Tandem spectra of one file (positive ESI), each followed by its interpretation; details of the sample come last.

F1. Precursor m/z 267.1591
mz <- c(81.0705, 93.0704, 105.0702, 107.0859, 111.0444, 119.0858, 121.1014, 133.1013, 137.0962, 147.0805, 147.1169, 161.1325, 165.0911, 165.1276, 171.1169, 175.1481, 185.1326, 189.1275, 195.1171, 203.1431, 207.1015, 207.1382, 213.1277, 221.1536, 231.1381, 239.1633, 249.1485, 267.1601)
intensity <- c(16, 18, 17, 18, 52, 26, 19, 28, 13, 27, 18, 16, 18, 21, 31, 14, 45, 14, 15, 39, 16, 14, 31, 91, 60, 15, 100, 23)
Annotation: Likely formula C15H22O4 ([M+H]+, ion C15H23O4+). Elutes at 517 s.
Peak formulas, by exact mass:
81.0705 C6H9+ (loss of C9H14O4)
93.0704 C7H9+ (loss of C8H14O4)
105.0702 C8H9+ (loss of C7H14O4)
107.0859 C8H11+ (loss of C7H12O4)
111.0444 C6H7O2+ (loss of C9H16O2)
119.0858 C9H11+ (loss of C6H12O4)
121.1014 C9H13+ (loss of C6H10O4)
133.1013 C10H13+ (loss of C5H10O4)
137.0962 C9H13O+ (loss of C6H10O3)
147.0805 C10H11O+ (loss of C5H12O3)
147.1169 C11H15+ (loss of C4H8O4)
161.1325 C12H17+ (loss of C3H6O4)
165.0911 C10H13O2+ (loss of C5H10O2)
165.1276 C11H17O+ (loss of C4H6O3)
171.1169 C13H15+ (loss of C2H8O4)
175.1481 C13H19+ (loss of C2H4O4)
185.1326 C14H17+ (loss of CH6O4)
189.1275 C13H17O+ (loss of C2H6O3)
195.1171 C15H15+ (loss of H8O4)
203.1431 C14H19O+ (loss of CH2O2 + H2O)
207.1015 C12H15O3+ (loss of C3H8O)
207.1382 C13H19O2+ (loss of C2H4O2)
213.1277 C15H17O+ (loss of 3 H2O)
221.1536 C14H21O2+ (loss of CH2O2)
231.1381 C15H19O2+ (loss of 2 H2O)
249.1485 C15H21O3+ (loss of H2O)
267.1601 C15H23O4+ precursor

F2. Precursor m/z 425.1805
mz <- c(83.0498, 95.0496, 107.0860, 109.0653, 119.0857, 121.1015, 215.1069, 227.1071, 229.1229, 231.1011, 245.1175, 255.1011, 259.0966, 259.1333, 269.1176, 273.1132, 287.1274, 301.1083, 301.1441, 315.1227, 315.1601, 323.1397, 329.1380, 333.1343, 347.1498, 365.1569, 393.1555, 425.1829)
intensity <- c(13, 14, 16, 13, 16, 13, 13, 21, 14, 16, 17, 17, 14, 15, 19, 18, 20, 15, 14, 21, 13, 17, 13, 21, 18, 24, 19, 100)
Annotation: Likely formula C21H28O9 ([M+H]+, ion C21H29O9+). Elutes at 458 s.
Peak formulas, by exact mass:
83.0498 C5H7O+
95.0496 C6H7O+
107.0860 C8H11+
109.0653 C7H9O+
119.0857 C9H11+
121.1015 C9H13+
215.1069 C14H15O2+
227.1071 C15H15O2+ (loss of C6H14O7)
229.1229 C15H17O2+ (loss of C6H12O7)
245.1175 C15H17O3+ (loss of C6H12O6)
259.0966 C15H15O4+ (loss of C6H14O5)
259.1333 C16H19O3+ (loss of C5H10O6)
273.1132 C16H17O4+ (loss of C5H12O5)
301.1441 C18H21O4+ (loss of C3H8O5)
315.1601 C19H23O4+ (loss of C2H6O5)
333.1343 C18H21O6+ (loss of C3H8O3)
347.1498 C19H23O6+ (loss of C2H6O3)
393.1555 C20H25O8+ (loss of CH4O)
425.1829 C21H29O9+ precursor

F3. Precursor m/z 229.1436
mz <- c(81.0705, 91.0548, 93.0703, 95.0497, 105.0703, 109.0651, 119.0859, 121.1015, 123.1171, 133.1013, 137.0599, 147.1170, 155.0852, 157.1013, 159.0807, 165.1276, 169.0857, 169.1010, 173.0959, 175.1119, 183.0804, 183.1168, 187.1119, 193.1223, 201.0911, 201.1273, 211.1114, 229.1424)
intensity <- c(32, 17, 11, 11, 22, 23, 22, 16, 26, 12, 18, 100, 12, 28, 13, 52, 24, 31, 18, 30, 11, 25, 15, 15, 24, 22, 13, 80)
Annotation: Precursor loses 2 H2O to 193.1223, 3 H2O to 175.1119, CH2O2 + H2O to 165.1276. Formula candidates: C12H21O4+, score 0.89. Top candidate: [M+H]+ of C12H20O4. Assuming C12H21O4+: main product ions: 193.1223 C12H17O2+, 175.1119 C12H15O+, 169.0857 C9H13O3+, 165.1276 C11H17O+, 159.0807 C11H11O+, 157.1013 C12H13+, 147.1170 C11H15+, 133.1013 C10H13+, 123.1171 C9H15+, 121.1015 C9H13+, 119.0859 C9H11+, 109.0651 C7H9O+, 105.0703 C8H9+, 95.0497 C6H7O+, 93.0703 C7H9+, 91.0548 C7H7+, 81.0705 C6H9+. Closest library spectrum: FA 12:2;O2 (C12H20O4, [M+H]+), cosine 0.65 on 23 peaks; too weak to name it. Elutes at 410 s.

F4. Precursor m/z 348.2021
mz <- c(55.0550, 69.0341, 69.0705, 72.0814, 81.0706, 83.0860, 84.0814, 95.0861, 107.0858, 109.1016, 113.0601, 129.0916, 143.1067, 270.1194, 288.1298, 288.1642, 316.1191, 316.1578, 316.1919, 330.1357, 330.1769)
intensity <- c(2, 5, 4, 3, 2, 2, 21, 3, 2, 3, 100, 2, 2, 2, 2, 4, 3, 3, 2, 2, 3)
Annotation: Best ion formula, uncertain: C16H30NO7+. Elutes at 507 s.
Peak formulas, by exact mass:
69.0341 C4H5O+
113.0601 C6H9O2+

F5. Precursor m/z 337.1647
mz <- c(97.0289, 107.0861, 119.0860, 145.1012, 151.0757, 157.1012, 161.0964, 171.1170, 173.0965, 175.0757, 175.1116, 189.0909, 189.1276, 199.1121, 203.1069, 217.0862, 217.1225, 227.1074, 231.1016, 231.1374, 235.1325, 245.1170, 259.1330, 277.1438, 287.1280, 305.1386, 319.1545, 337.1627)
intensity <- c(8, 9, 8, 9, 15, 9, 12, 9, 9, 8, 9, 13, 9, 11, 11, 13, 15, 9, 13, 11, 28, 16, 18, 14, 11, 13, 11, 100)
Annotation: Precursor loses H2O to 319.1545, CH4O to 305.1386, C2H4O2 to 277.1438, C6H10O5 to 175.1116. By mass alone: 171.1170 C13H15+, 161.0964 C11H13O+, 157.1012 C12H13+, 145.1012 C11H13+, 119.0860 C9H11+, 107.0861 C8H11+, 97.0289 C5H5O2+. No confident formula. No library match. Elutes at 463 s.

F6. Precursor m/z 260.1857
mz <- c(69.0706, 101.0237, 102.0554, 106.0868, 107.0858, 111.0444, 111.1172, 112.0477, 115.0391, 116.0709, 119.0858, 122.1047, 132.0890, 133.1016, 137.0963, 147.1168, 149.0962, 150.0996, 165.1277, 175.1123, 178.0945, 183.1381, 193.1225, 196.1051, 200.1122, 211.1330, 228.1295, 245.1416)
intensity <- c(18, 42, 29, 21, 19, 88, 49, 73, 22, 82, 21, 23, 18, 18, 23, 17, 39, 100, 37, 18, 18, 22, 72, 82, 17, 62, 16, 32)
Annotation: The ion is C13H26NO4+. Elutes at 451 s.
Peak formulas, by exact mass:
69.0706 C5H9+ (loss of C8H17NO4)
101.0237 C4H5O3+ (loss of C9H21NO)
107.0858 C8H11+ (loss of C5H15NO4)
111.0444 C6H7O2+ (loss of C7H19NO2)
111.1172 C8H15+ (loss of C5H11NO4)
115.0391 C5H7O3+ (loss of C8H19NO)
119.0858 C9H11+ (loss of C4H15NO4)
133.1016 C10H13+ (loss of C3H13NO4)
137.0963 C9H13O+ (loss of C4H13NO3)
147.1168 C11H15+ (loss of C2H11NO4)
149.0962 C10H13O+ (loss of C3H13NO3)
165.1277 C11H17O+ (loss of C2H9NO3)
175.1123 C12H15O+ (loss of CH11NO3)
183.1381 C11H19O2+ (loss of C2H7NO2)
193.1225 C12H17O2+ (loss of CH9NO2)
211.1330 C12H19O3+ (loss of CH7NO)

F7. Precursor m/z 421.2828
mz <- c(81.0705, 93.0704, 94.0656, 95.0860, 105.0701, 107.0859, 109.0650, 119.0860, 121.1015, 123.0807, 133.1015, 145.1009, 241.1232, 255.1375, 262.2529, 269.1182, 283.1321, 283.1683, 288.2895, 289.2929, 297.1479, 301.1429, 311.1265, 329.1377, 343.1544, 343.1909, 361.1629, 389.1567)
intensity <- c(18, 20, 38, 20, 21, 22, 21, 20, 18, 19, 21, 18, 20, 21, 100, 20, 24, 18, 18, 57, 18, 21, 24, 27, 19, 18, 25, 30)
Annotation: Best ion formula, uncertain: C20H42N2O5P+. Elutes at 513 s.
Peak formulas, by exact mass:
81.0705 C6H9+
93.0704 C7H9+
94.0656 C6H8N+
95.0860 C7H11+
105.0701 C8H9+
107.0859 C8H11+
109.0650 C7H9O+
119.0860 C9H11+
121.1015 C9H13+
123.0807 C8H11O+
133.1015 C10H13+
145.1009 C11H13+
262.2529 C18H32N+ (loss of C2H10NO5P)
283.1683 C12H28O5P+ (loss of C8H14N2)
343.1909 C17H30NO4P+•

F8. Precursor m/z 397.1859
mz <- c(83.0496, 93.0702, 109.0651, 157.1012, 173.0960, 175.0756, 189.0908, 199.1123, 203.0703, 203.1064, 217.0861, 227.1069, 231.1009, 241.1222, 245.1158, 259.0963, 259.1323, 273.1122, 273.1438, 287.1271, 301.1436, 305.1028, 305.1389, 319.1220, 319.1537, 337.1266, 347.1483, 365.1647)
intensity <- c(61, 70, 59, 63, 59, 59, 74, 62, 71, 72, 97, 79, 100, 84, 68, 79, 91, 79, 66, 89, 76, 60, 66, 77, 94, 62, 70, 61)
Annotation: Best ion formula, uncertain: C20H29O8+. A better scan would help confirm this. Elutes at 434 s.

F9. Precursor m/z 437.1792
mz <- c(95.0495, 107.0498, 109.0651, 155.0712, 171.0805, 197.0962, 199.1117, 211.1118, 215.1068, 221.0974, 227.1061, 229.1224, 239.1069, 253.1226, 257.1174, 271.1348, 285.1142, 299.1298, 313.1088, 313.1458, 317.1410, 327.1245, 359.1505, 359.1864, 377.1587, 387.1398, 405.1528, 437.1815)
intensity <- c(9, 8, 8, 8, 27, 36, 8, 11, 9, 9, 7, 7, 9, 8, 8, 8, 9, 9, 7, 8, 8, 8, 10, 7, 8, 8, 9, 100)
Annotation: Best ion formula, uncertain: C22H29O9+. A better scan would help confirm this. Elutes at 451 s.
Peak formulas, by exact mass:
95.0495 C6H7O+
107.0498 C7H7O+
109.0651 C7H9O+
155.0712 C8H11O3+
171.0805 C12H11O+
197.0962 C14H13O+
199.1117 C14H15O+
211.1118 C15H15O+
215.1068 C14H15O2+
221.0974 C16H13O+
229.1224 C15H17O2+
239.1069 C16H15O2+ (loss of C6H14O7)
253.1226 C17H17O2+ (loss of C5H12O7)
257.1174 C16H17O3+ (loss of C6H12O6)
299.1298 C18H19O4+ (loss of C4H10O5)
327.1245 C19H19O5+ (loss of C3H10O4)
359.1505 C20H23O6+ (loss of C2H6O3)
359.1864 C21H27O5+ (loss of CH2O4)
437.1815 C22H29O9+ precursor

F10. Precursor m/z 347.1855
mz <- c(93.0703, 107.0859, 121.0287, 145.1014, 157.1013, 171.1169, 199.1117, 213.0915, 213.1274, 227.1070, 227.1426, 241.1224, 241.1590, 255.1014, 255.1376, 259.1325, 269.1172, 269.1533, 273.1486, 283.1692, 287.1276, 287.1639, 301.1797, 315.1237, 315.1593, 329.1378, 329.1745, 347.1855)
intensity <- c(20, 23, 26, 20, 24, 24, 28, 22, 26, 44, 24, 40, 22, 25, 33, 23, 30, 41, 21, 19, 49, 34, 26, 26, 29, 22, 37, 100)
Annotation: The ion is C20H27O5+. Elutes at 482 s.
Peak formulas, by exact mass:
93.0703 C7H9+
107.0859 C8H11+
121.0287 C7H5O2+
145.1014 C11H13+
157.1013 C12H13+ (loss of C8H14O5)
171.1169 C13H15+ (loss of C7H12O5)
199.1117 C14H15O+ (loss of C6H12O4)
213.0915 C14H13O2+ (loss of C6H14O3)
213.1274 C15H17O+ (loss of C5H10O4)
227.1070 C15H15O2+ (loss of C5H12O3)
241.1224 C16H17O2+ (loss of C4H10O3)
241.1590 C17H21O+ (loss of C3H6O4)
269.1172 C17H17O3+ (loss of C3H10O2)
273.1486 C17H21O3+ (loss of C3H6O2)
283.1692 C19H23O2+ (loss of CH2O2 + H2O)
315.1593 C19H23O4+ (loss of CH4O)
347.1855 C20H27O5+ precursor

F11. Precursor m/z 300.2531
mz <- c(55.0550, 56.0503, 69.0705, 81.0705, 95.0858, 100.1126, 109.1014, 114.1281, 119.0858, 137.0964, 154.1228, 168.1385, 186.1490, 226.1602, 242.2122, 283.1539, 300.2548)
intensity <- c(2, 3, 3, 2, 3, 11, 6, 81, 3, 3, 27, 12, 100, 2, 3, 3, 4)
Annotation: Best ion formula, uncertain: C17H34NO3+. Elutes at 459 s.
Peak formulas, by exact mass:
100.1126 C6H14N+
109.1014 C8H13+ (loss of C9H21NO3)
114.1281 C7H16N+ (loss of C10H18O3)
154.1228 C9H16NO+ (loss of C8H18O2)
168.1385 C10H18NO+ (loss of C7H16O2)
186.1490 C10H20NO2+ (loss of C7H14O)
300.2548 C17H34NO3+ precursor

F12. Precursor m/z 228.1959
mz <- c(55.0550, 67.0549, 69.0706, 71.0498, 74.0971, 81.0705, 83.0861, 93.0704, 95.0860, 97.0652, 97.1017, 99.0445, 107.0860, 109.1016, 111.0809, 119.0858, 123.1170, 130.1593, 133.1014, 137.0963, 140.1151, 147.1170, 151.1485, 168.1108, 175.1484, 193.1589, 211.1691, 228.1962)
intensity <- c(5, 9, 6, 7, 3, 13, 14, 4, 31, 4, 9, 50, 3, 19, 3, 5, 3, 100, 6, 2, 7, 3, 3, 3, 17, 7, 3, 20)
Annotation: Likely formula C13H25NO2 ([M+H]+, ion C13H26NO2+). A better scan would help confirm this. Elutes at 512 s.
Peak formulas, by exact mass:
55.0550 C4H7+ (loss of C9H19NO2)
67.0549 C5H7+ (loss of C8H19NO2)
69.0706 C5H9+ (loss of C8H17NO2)
71.0498 C4H7O+ (loss of C9H19NO)
81.0705 C6H9+ (loss of C7H17NO2)
83.0861 C6H11+ (loss of C7H15NO2)
95.0860 C7H11+ (loss of C6H15NO2)
97.1017 C7H13+ (loss of C6H13NO2)
99.0445 C5H7O2+ (loss of C8H19N)
109.1016 C8H13+ (loss of C5H13NO2)
119.0858 C9H11+ (loss of C4H15NO2)
130.1593 C8H20N+ (loss of C5H6O2)
133.1014 C10H13+ (loss of C3H13NO2)
175.1484 C13H19+ (loss of 2 H2O + NH3)
193.1589 C13H21O+ (loss of H2O + NH3)
228.1962 C13H26NO2+ precursor

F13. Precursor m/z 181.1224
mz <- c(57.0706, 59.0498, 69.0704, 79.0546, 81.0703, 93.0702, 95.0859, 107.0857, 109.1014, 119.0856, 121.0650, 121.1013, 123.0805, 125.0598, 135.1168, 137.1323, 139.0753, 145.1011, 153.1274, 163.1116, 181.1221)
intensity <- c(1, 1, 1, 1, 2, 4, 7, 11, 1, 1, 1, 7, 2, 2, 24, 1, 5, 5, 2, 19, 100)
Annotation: Likely Dihydroactinidiolide, CC1(C)CCCC2(C)OC(=O)C=C12 (C11H16O2, [M+H]+). Likely class: Benzofurans. Elutes at 460 s.
Peak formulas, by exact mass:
59.0498 C3H7O+ (loss of C8H10O)
81.0703 C6H9+ (loss of C5H8O2)
93.0702 C7H9+ (loss of C4H8O2)
95.0859 C7H11+ (loss of C4H6O2)
107.0857 C8H11+ (loss of C3H6O2)
109.1014 C8H13+ (loss of C3H4O2)
119.0856 C9H11+ (loss of C2H6O2)
121.0650 C8H9O+ (loss of C3H8O)
121.1013 C9H13+ (loss of C2H4O2)
123.0805 C8H11O+ (loss of C3H6O)
125.0598 C7H9O2+ (loss of C4H8)
135.1168 C10H15+ (loss of CH2O2)
137.1323 C10H17+ (loss of CO2)
139.0753 C8H11O2+ (loss of C3H6)
145.1011 C11H13+ (loss of 2 H2O)
153.1274 C10H17O+ (loss of CO)
163.1116 C11H15O+ (loss of H2O)
181.1221 C11H17O2+ precursor
Chance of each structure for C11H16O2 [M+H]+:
Dihydroactinidiolide, CC1(C)CCCC2(C)OC(=O)C=C12, p=84%
none of these, p=16%

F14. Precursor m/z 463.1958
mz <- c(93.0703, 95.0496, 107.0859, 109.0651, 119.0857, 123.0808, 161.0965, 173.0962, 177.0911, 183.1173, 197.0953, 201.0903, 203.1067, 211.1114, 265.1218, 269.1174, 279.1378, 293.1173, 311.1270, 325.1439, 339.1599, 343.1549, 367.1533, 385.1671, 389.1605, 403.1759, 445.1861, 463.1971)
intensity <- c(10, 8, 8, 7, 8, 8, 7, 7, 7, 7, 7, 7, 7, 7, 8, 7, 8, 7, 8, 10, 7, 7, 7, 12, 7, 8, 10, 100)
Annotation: Best ion formula, uncertain: C24H31O9+. Elutes at 436 s.
Peak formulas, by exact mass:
93.0703 C7H9+
95.0496 C6H7O+
107.0859 C8H11+
109.0651 C7H9O+
119.0857 C9H11+
123.0808 C8H11O+
161.0965 C11H13O+
173.0962 C12H13O+
177.0911 C11H13O2+
183.1173 C14H15+
203.1067 C13H15O2+
211.1114 C15H15O+
269.1174 C17H17O3+ (loss of C7H14O6)
325.1439 C20H21O4+ (loss of C4H10O5)
339.1599 C21H23O4+ (loss of C3H8O5)
343.1549 C20H23O5+ (loss of C4H8O4)
389.1605 C21H25O7+ (loss of C3H6O2)
403.1759 C22H27O7+ (loss of C2H4O2)
445.1861 C24H29O8+ (loss of H2O)
463.1971 C24H31O9+ precursor
Chance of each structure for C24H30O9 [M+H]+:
COC(=O)C1CC(OC(C)=O)C(=O)C2C1(C)CCC1C(=O)OC(C(O)c3ccco3)CC12C, p=14%
COC(=O)C1CC(OC(C)=O)C(=O)C2C1(C)CCC1C(=O)OC(c3ccoc3CO)CC12C, p=8%
none of these, p=78%

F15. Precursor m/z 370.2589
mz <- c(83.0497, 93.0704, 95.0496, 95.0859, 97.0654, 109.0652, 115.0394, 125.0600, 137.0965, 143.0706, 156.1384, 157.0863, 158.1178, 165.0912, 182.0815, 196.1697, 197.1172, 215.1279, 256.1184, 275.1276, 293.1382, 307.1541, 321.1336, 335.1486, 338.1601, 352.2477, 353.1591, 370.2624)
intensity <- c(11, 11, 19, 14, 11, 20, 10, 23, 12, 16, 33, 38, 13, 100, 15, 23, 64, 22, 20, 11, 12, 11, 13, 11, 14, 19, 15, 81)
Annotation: By mass alone: 158.1178 C8H16NO2+, 157.0863 C8H13O3+, 156.1384 C9H18NO+, 143.0706 C7H11O3+, 137.0965 C9H13O+, 125.0600 C7H9O2+, 115.0394 C5H7O3+, 109.0652 C7H9O+, 97.0654 C6H9O+, 95.0859 C7H11+, 95.0496 C6H7O+, 93.0704 C7H9+, 83.0497 C5H7O+. No confident formula. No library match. Elutes at 426 s.

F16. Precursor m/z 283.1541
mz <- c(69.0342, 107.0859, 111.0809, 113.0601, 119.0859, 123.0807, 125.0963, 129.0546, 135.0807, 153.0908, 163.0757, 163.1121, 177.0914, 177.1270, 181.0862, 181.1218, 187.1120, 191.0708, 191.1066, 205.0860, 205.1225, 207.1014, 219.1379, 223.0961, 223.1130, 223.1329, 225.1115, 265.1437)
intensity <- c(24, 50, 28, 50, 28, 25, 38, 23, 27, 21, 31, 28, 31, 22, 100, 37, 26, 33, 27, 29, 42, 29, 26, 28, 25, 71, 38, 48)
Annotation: Likely formula C15H22O5 ([M+H]+, ion C15H23O5+). Elutes at 391 s.
Peak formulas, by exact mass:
69.0342 C4H5O+
107.0859 C8H11+ (loss of C7H12O5)
111.0809 C7H11O+ (loss of C8H12O4)
113.0601 C6H9O2+ (loss of C9H14O3)
119.0859 C9H11+ (loss of C6H12O5)
123.0807 C8H11O+ (loss of C7H12O4)
125.0963 C8H13O+ (loss of C7H10O4)
129.0546 C6H9O3+ (loss of C9H14O2)
135.0807 C9H11O+ (loss of C6H12O4)
153.0908 C9H13O2+ (loss of C6H10O3)
163.0757 C10H11O2+ (loss of C5H12O3)
163.1121 C11H15O+ (loss of C4H8O4)
177.0914 C11H13O2+ (loss of C4H10O3)
177.1270 C12H17O+ (loss of C3H6O4)
181.0862 C10H13O3+ (loss of C5H10O2)
187.1120 C13H15O+ (loss of C2H8O4)
191.1066 C12H15O2+ (loss of C3H8O3)
205.0860 C12H13O3+ (loss of C3H10O2)
205.1225 C13H17O2+ (loss of C2H6O3)
207.1014 C12H15O3+ (loss of C3H8O2)
219.1379 C14H19O2+ (loss of CH2O2 + H2O)
223.1329 C13H19O3+ (loss of C2H4O2)
265.1437 C15H21O4+ (loss of H2O)

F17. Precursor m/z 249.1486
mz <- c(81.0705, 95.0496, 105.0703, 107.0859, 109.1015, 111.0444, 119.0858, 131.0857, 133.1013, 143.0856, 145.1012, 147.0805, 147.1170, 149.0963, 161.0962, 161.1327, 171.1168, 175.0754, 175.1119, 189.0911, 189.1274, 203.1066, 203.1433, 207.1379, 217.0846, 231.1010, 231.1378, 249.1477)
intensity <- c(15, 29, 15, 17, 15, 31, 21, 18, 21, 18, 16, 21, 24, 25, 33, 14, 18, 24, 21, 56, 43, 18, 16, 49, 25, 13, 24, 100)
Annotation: Precursor loses H2O to 231.1378, C2H2O to 207.1379, C2H6O to 203.1066, C2H4O2 to 189.1274. By mass alone: 161.1327 C12H17+, 161.0962 C11H13O+, 149.0963 C10H13O+, 147.1170 C11H15+, 147.0805 C10H11O+, 143.0856 C11H11+, 133.1013 C10H13+, 131.0857 C10H11+, 119.0858 C9H11+, 111.0444 C6H7O2+, 109.1015 C8H13+, 107.0859 C8H11+, 105.0703 C8H9+, 95.0496 C6H7O+, 81.0705 C6H9+. No confident formula. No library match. Elutes at 455 s.

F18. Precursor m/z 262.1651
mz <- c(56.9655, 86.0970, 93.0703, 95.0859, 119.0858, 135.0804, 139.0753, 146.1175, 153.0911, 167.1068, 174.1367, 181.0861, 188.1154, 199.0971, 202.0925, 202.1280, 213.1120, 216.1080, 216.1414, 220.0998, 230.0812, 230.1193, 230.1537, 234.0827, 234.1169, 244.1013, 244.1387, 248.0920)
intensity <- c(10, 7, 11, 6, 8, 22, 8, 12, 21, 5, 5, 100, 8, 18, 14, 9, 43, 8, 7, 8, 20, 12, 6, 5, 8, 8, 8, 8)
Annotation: Likely formula C12H20O5 ([M+NH4]+, ion C12H24NO5+). Elutes at 412 s.
Peak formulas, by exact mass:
93.0703 C7H9+ (loss of C5H15NO5)
95.0859 C7H11+ (loss of C5H13NO5)
119.0858 C9H11+ (loss of C3H13NO5)
135.0804 C9H11O+ (loss of C3H13NO4)
139.0753 C8H11O2+ (loss of C4H13NO3)
153.0911 C9H13O2+ (loss of C3H11NO3)
167.1068 C10H15O2+ (loss of C2H9NO3)
181.0861 C10H13O3+ (loss of C2H11NO2)
199.0971 C10H15O4+ (loss of C2H9NO)
213.1120 C11H17O4+ (loss of CH7NO)

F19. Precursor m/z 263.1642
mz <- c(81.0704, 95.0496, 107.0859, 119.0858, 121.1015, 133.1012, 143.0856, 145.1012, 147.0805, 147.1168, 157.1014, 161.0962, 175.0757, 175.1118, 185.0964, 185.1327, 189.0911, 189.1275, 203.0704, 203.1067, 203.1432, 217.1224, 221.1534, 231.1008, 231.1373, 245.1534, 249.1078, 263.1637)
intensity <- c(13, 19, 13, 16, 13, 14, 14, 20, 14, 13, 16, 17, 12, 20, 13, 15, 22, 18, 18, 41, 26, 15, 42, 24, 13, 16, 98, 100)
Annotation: The ion is C16H23O3+. Elutes at 504 s.
Peak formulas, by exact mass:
81.0704 C6H9+ (loss of C10H14O3)
95.0496 C6H7O+ (loss of C10H16O2)
107.0859 C8H11+ (loss of C8H12O3)
119.0858 C9H11+ (loss of C7H12O3)
121.1015 C9H13+ (loss of C7H10O3)
133.1012 C10H13+ (loss of C6H10O3)
143.0856 C11H11+ (loss of C5H12O3)
145.1012 C11H13+ (loss of C5H10O3)
147.0805 C10H11O+ (loss of C6H12O2)
147.1168 C11H15+ (loss of C5H8O3)
157.1014 C12H13+ (loss of C4H10O3)
161.0962 C11H13O+ (loss of C5H10O2)
175.0757 C11H11O2+ (loss of C5H12O)
175.1118 C12H15O+ (loss of C4H8O2)
185.0964 C13H13O+ (loss of C3H10O2)
185.1327 C14H17+ (loss of C2H6O3)
189.0911 C12H13O2+ (loss of C4H10O)
189.1275 C13H17O+ (loss of C3H6O2)
203.1067 C13H15O2+ (loss of C3H8O)
203.1432 C14H19O+ (loss of C2H4O2)
217.1224 C14H17O2+ (loss of C2H6O)
221.1534 C14H21O2+ (loss of C2H2O)
263.1637 C16H23O3+ precursor

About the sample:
Source given for the study: dissolved organic matter
Acquired on: Q Exactive Plus
Preparation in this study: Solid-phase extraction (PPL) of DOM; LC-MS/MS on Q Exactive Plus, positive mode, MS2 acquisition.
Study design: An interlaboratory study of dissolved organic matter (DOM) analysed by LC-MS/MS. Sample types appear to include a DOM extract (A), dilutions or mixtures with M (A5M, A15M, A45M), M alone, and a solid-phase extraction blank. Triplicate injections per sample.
Material: dissolved organic matter, PPL extract
Study: NIOZ data for DOM interlaboratory study
